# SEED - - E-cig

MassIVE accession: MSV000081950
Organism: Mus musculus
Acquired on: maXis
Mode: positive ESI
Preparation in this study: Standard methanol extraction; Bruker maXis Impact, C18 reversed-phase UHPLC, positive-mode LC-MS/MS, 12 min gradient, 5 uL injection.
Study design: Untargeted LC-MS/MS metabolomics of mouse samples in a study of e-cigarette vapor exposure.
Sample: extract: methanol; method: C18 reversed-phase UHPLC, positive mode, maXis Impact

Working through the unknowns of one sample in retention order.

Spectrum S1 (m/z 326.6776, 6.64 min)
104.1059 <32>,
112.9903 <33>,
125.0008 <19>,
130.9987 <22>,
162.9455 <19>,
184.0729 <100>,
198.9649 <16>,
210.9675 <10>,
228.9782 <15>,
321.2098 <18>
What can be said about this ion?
By mass alone: 104.1059 C5H14NO+.

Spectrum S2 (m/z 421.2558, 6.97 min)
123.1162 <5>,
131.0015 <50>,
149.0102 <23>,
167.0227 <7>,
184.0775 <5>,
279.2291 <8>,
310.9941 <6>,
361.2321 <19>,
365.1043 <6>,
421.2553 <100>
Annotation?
Precursor loses C2H4O2 to 361.2321. By mass alone: 123.1162 C9H15+.

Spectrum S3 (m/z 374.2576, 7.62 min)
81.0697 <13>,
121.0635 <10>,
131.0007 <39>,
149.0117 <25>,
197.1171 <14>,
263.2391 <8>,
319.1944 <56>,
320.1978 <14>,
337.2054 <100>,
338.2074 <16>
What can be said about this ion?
By mass alone: 81.0697 C6H9+.

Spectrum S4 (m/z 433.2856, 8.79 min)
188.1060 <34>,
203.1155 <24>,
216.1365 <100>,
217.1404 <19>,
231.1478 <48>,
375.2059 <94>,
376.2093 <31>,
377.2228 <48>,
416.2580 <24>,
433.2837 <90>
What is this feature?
Likely CCOc1ccc2c(c1)C(C)=CC(C)(C)N2c1cc(OCC)cc2c1NC(C)(C)C=C2C (C28H36N2O2, [M+H]+). (p = 0.72).
Peaks:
433.2837 C28H37N2O2+ (precursor)
416.2580 C28H34NO2+ loss of NH3
375.2059 C24H27N2O2+ loss of C4H10
231.1478 C14H19N2O+
216.1365 C14H18NO+
203.1155 C12H15N2O+
188.1060 C12H14NO+
Structure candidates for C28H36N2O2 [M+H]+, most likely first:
CCOc1ccc2c(c1)C(C)=CC(C)(C)N2c1cc(OCC)cc2c1NC(C)(C)C=C2C (72%)
other (28%)
